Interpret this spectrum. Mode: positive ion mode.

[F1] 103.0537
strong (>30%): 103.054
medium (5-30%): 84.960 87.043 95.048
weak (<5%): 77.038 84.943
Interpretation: Tentative composition C8H7+. A better scan would help confirm this. It comes off at 45 s.

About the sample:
Species: Homo sapiens
Instrument: maXis 4G
Preparation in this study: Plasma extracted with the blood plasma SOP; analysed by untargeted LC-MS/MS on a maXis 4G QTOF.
Clinical group: healthy
Material: blood plasma
Data set: Nobel twin study blood plasma
Tags: blood, serum, twins, NAFLD, Cirrhosis
